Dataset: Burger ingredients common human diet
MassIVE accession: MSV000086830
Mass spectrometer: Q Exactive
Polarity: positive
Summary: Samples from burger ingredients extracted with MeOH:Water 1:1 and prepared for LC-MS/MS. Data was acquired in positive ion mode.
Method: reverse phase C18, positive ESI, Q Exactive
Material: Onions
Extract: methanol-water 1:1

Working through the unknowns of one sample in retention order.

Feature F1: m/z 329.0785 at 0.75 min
110.0214 8 "C3H5NNaO2+" / 152.0320 64 "C5H7NNaO3+ (loss of C6H11NO3S)" / 177.0640 7 "C7H10N2NaO2+ (loss of C4H8O4S)" / 203.0530 7 "C6H12NaO6+ (loss of C5H6N2S)" / 221.0536 46 "C8H10N2NaO4+ (loss of C3H8O2S)" / 230.9180 8 / 239.0396 4 / 239.0641 100 "C8H12N2NaO5+ (loss of C3H6OS)" / 267.8834 4 / 308.6712 4
Assignment: Tentatively Glutamyl-S-(C3H5)-Cysteine sulfoxide, CC=C[S+]([O-])CC(NC(=O)CCC(N)C(=O)O)C(=O)O (C11H18N2O6S, [M+Na]+). Class: Carboxylic acids and derivatives. Another ion of the same compound would help confirm this.

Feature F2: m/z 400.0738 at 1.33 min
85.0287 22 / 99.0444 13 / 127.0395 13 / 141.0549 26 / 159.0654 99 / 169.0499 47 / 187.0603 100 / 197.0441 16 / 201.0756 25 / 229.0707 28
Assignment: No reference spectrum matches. Candidate ion formulas, none certain: C13H22NO9S2+ 0.11. By mass alone: 169.0499 C8H9O4+, 159.0654 C7H11O4+, 141.0549 C7H9O3+, 127.0395 C6H7O3+, 99.0444 C5H7O2+, 85.0287 C4H5O2+.

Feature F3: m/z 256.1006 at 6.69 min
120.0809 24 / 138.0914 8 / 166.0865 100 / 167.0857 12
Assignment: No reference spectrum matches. Candidate ion formulas, none certain: C12H18NO3S+ 0.80. If right, neutral C12H17NO3S, [M+H]+. If C12H18NO3S+: assigned ions: 166.0865 C9H12NO2+, 138.0914 C8H12NO+, 120.0809 C8H10N+.

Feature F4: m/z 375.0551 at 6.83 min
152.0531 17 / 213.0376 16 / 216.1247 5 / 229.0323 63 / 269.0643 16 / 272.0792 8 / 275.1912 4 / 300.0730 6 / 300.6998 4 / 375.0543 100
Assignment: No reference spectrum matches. No formula scored well.

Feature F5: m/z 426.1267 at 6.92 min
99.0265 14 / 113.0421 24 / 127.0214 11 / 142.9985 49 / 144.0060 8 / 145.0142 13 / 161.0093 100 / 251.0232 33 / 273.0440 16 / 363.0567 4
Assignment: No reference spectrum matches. No formula scored well.

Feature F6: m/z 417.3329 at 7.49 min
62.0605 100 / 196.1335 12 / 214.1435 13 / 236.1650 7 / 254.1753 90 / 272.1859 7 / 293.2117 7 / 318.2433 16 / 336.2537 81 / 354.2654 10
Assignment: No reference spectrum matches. Candidate ion formulas, none certain: C22H45N2O5+ 0.52. If right, neutral C22H44N2O5, [M+H]+. If C22H45N2O5+: main product ions: 354.2654 C20H36NO4+, 336.2537 C20H34NO3+, 318.2433 C20H32NO2+, 272.1859 C14H26NO4+, 214.1435 C11H20NO3+, 196.1335 C11H18NO2+, 62.0605 C2H8NO+.

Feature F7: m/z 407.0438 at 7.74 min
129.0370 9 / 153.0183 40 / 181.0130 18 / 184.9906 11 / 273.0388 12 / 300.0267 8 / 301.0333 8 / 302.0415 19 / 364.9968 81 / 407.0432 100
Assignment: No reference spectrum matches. Candidate ion formulas, none certain: C18H15O9S+ 0.72. If right, neutral C18H14O9S, [M+H]+. If C18H15O9S+: peaks explained: 364.9968 C15H9O9S+, 273.0388 C14H9O6+, 184.9906 C7H5O4S+, 181.0130 C8H5O5+, 153.0183 C7H5O4+, 129.0370 C6H9OS+. Precursor loses C3H6 to 364.9968.

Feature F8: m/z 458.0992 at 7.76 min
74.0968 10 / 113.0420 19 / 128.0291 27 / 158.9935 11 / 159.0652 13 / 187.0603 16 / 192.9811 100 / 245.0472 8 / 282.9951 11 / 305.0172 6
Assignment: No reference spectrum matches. No formula scored well. By mass alone: 159.0652 C7H11O4+, 74.0968 C4H12N+.

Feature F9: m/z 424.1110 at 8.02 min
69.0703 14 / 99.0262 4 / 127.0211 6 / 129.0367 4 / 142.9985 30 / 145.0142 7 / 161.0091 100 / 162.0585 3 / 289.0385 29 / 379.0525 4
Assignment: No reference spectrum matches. No formula scored well. By mass alone: 69.0703 C5H9+.

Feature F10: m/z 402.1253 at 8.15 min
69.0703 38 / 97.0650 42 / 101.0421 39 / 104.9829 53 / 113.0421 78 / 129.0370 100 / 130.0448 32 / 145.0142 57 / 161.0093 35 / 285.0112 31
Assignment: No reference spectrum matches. Candidate ion formulas, none certain: C14H28NO8S2+ 0.36. By mass alone: 97.0650 C6H9O+, 69.0703 C5H9+.

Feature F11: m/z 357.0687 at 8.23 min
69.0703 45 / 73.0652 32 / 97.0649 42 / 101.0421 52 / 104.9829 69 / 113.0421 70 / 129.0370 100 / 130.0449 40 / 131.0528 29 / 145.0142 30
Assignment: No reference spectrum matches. Candidate ion formulas, none certain: C13H17N4O4S2+ 0.44. By mass alone: 97.0649 C6H9O+, 73.0652 C4H9O+, 69.0703 C5H9+.

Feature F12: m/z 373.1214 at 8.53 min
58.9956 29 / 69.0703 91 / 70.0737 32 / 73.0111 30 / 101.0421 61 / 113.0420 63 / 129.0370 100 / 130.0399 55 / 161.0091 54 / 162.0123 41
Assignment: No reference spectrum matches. Candidate ion formulas, none certain: C11H25N4O6S2+ 0.14. By mass alone: 130.0399 C7H4N3+, 69.0703 C5H9+.

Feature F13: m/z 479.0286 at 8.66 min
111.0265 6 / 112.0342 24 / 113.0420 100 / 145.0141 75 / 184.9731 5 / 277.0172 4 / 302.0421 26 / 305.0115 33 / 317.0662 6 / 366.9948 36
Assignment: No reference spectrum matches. No formula scored well.

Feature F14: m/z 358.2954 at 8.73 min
57.0706 8 "C4H9+" / 74.0968 8 / 85.0651 8 "C5H9O+" / 95.0857 14 "C7H11+" / 97.0650 10 "C6H9O+" / 125.0966 8 "C8H13O+" / 259.2060 10 "C18H27O+ (loss of C2H13NO3)" / 277.2165 76 "C18H29O2+ (loss of C2H11NO2)" / 295.2268 100 "C18H31O3+ (loss of C2H9NO)" / 300.1141 8
Assignment: Likely formula C20H36O4 ([M+NH4]+, ion C20H40NO4+).

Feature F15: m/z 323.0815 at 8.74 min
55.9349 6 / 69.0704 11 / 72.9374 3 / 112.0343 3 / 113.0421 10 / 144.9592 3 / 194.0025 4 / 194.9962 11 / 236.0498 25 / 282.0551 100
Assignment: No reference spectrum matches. Candidate ion formulas, none certain: C13H15N4O4S+ 0.46. By mass alone: 69.0704 C5H9+.

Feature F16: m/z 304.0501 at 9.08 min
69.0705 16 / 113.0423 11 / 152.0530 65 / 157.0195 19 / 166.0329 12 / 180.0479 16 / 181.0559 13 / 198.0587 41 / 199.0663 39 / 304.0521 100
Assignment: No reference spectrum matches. No formula scored well. By mass alone: 69.0705 C5H9+.

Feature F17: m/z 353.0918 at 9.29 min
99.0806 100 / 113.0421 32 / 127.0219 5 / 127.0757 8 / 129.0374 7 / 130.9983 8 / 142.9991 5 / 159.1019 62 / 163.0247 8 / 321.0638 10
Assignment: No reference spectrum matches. Candidate ion formulas, none certain: C14H17N4O5S+ 0.78. If right, neutral C14H16N4O5S, [M+H]+. If C14H17N4O5S+: assigned ions: 130.9983 C4H3O5+, 129.0374 C6H9OS+, 127.0757 C7H11O2+, 127.0219 C6H7OS+, 113.0421 C6H9S+, 99.0806 C6H11O+.

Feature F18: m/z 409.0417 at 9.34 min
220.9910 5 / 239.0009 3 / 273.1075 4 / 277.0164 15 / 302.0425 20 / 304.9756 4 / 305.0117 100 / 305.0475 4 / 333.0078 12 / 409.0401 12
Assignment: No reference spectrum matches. Candidate ion formulas, none certain: C18H17O7S2+ 0.90. If right, neutral C18H16O7S2, [M+H]+. If C18H17O7S2+: fragment formulas: 333.0078 C15H9O7S+, 305.0117 C14H9O6S+, 277.0164 C13H9O5S+.

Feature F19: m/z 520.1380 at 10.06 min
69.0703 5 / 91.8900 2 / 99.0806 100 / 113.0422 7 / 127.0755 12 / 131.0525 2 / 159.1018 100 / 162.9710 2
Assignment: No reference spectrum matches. No formula scored well. By mass alone: 159.1018 C8H15O3+, 127.0755 C7H11O2+, 99.0806 C6H11O+.

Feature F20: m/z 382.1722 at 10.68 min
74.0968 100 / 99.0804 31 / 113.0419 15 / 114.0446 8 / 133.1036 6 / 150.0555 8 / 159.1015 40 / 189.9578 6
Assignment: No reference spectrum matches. Candidate ion formulas, none certain: C15H28NO10+ 0.11; C16H32NO5S2+ 0.08. By mass alone: 159.1015 C8H15O3+, 99.0804 C6H11O+, 74.0968 C4H12N+.

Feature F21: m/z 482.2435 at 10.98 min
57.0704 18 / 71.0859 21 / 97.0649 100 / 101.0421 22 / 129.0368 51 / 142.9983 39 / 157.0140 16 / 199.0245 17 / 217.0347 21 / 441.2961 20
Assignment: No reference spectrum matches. No formula scored well. By mass alone: 97.0649 C6H9O+, 71.0859 C5H11+, 57.0704 C4H9+.

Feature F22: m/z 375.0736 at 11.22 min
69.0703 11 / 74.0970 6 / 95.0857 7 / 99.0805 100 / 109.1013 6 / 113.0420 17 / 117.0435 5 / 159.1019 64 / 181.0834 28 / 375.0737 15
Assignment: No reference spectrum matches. Candidate ion formulas, none certain: C14H16N4NaO5S+ 0.18. By mass alone: 159.1019 C8H15O3+, 109.1013 C8H13+, 99.0805 C6H11O+, 95.0857 C7H11+, 74.0970 C4H12N+, 69.0703 C5H9+.

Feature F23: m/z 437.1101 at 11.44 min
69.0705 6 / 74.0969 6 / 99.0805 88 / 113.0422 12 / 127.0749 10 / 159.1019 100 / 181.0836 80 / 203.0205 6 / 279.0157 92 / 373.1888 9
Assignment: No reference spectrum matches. No formula scored well. By mass alone: 159.1019 C8H15O3+, 99.0805 C6H11O+, 74.0969 C4H12N+, 69.0705 C5H9+.

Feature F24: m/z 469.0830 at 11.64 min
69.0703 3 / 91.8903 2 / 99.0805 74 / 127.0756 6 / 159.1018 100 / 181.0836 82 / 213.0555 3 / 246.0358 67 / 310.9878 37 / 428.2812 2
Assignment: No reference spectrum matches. Candidate ion formulas, none certain: C24H18N2NaO5S+ 0.19. By mass alone: 159.1018 C8H15O3+, 127.0756 C7H11O2+, 99.0805 C6H11O+.
